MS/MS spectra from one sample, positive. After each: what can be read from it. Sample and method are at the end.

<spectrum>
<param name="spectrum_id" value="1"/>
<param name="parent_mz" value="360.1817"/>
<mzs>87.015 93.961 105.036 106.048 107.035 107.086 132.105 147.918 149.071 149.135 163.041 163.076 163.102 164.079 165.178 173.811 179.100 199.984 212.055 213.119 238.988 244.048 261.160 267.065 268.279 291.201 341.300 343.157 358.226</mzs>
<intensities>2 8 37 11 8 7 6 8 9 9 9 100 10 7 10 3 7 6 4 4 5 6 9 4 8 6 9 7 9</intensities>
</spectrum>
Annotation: Ion formula probably C20H26NO5+. RT = 8.2 min

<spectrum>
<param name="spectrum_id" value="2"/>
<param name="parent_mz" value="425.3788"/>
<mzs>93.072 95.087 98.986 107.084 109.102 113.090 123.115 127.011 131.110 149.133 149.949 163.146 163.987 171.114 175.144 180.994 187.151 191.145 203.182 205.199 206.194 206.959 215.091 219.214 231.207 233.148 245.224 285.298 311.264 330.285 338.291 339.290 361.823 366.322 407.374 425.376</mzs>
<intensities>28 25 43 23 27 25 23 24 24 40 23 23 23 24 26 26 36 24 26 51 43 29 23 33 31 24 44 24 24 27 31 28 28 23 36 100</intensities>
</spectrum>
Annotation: Ion formula probably C30H49O+. Much of the strong signal is not assigned to this ion. RT = 8.3 min

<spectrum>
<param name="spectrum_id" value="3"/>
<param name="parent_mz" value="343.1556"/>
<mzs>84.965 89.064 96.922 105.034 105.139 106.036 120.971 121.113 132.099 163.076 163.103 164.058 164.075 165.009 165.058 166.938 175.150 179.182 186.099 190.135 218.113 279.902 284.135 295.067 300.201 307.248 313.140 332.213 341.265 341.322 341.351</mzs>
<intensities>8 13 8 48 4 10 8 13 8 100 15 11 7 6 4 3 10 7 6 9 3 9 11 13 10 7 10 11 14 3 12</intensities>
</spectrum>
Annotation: Ion formula probably C20H23O5+. RT = 8.3 min

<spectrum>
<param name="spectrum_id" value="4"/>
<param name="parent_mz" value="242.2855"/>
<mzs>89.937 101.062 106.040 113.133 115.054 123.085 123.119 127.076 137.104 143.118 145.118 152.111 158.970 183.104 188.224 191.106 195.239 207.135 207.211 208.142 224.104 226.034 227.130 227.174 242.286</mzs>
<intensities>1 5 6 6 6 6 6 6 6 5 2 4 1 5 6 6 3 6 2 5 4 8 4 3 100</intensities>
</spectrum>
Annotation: Small ions: 113.133 C8H17+. RT = 8.4 min

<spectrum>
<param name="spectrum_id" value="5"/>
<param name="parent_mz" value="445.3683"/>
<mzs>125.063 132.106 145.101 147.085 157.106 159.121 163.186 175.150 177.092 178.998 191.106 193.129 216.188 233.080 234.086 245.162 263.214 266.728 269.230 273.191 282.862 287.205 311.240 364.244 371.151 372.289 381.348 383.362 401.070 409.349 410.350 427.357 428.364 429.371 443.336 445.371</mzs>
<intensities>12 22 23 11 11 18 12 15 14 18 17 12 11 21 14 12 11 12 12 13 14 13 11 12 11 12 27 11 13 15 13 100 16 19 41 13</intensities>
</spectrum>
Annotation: Ion formula C29H49O3+; adduct and structure open. Much of the strong signal is not assigned to this ion. RT = 8.4 min

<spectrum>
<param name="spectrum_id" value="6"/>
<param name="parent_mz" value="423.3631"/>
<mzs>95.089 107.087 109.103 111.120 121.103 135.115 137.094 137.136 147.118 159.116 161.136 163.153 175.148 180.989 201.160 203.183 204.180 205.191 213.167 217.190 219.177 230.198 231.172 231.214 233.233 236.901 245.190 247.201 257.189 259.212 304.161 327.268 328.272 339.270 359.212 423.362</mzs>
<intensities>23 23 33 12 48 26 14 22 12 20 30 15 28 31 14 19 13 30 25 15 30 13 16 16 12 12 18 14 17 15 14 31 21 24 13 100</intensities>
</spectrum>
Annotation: Ion formula probably C30H47O+. Much of the strong signal is not assigned to this ion. RT = 8.4 min

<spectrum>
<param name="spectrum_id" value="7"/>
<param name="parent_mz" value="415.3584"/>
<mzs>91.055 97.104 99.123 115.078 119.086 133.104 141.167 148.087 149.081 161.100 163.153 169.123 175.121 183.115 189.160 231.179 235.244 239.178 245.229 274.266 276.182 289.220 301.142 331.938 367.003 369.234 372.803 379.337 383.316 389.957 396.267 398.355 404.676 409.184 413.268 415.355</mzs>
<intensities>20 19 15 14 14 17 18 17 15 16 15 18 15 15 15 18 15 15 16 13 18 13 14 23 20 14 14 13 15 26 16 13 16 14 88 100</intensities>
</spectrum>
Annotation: Ion formula probably C28H47O2+. A better scan would help confirm this. Much of the strong signal is not assigned to this ion. RT = 8.4 min

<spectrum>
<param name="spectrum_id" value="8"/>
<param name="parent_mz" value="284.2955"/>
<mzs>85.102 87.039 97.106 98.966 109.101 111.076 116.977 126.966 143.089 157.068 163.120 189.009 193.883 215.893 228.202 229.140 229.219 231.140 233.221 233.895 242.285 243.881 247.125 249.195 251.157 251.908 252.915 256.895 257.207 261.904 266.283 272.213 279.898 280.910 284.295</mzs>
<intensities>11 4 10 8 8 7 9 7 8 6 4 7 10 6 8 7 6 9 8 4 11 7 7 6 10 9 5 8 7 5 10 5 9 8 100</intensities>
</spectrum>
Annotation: Ion formula probably C18H38NO+. RT = 8.5 min

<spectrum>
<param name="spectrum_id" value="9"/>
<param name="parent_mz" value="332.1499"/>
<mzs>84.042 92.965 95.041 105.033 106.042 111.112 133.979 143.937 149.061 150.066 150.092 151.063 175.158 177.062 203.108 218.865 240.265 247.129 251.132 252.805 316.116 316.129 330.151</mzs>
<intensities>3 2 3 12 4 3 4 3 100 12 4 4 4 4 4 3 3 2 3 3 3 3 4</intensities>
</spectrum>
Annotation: Ion formula probably C18H22NO5+. This ion alone may not settle the call. Much of the strong signal is not assigned to this ion. RT = 8.5 min

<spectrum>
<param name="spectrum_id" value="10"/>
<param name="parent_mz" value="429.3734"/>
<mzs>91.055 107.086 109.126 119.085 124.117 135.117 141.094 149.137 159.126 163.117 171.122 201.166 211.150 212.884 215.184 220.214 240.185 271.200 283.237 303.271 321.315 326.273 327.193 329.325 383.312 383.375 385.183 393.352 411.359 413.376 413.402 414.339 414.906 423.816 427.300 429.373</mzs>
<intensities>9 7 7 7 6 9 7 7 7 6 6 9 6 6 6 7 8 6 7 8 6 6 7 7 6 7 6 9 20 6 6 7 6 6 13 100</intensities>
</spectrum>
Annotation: Ion formula C29H49O2+; adduct and structure open. RT = 8.7 min

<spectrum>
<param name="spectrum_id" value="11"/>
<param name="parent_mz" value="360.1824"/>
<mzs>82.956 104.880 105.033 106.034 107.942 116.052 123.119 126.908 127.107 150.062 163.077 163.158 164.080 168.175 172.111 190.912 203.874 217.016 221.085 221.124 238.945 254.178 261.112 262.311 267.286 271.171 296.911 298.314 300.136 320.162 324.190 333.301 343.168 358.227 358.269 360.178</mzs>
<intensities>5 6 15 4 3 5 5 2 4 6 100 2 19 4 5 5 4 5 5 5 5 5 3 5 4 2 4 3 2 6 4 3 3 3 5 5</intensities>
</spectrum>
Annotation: Ion formula C20H26NO5+; adduct and structure open. A better scan would help confirm this. Much of the strong signal is not assigned to this ion. RT = 8.8 min

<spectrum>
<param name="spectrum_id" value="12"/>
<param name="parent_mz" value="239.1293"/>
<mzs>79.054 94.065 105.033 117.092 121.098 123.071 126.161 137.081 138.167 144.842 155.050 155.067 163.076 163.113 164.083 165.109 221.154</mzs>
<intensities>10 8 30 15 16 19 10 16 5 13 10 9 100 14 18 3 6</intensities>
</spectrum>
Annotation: Ion formula probably C13H19O4+. A better scan would help confirm this. RT = 9.0 min

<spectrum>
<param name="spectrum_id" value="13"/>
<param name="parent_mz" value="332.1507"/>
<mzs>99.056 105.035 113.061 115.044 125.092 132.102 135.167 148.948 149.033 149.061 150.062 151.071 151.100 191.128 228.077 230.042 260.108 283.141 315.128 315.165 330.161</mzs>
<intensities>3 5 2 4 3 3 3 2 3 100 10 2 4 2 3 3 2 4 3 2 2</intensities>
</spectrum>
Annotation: Ion formula probably C18H22NO5+. A better scan would help confirm this. RT = 9.1 min

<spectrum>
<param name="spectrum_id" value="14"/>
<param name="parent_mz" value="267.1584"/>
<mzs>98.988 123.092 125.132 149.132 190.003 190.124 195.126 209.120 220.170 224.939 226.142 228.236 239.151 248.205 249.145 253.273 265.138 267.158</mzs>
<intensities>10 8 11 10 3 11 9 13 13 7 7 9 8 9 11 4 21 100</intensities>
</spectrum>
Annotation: Small ions: 149.132 C11H17+, 125.132 C9H17+. RT = 9.2 min

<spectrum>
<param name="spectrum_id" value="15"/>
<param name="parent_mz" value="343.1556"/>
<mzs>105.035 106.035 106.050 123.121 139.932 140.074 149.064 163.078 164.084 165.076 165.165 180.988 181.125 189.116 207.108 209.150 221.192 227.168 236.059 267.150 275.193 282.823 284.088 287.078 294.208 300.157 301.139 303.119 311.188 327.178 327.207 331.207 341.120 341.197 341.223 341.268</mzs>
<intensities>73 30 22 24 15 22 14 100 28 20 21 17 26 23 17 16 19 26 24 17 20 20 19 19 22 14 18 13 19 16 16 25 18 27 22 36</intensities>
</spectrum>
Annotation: Ion formula C20H23O5+; adduct and structure open. A better scan would help confirm this. Much of the strong signal is not assigned to this ion. RT = 9.2 min

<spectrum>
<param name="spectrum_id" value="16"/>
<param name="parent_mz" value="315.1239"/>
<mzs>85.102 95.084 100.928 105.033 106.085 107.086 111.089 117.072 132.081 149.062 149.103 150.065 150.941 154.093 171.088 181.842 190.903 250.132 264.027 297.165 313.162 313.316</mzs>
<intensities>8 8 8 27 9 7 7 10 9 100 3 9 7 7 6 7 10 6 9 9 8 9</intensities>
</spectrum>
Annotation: Ion formula probably C18H19O5+. Much of the strong signal is not assigned to this ion. RT = 9.3 min

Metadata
Organism: Homo sapiens
Instrument: maXis
Preparation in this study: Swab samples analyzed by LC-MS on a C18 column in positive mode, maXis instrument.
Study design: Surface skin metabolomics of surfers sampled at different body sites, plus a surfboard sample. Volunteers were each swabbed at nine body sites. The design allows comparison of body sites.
Method: C18 column, positive mode, maXis
Material: swab, mouth
Dataset: Surferbiome London
Accession: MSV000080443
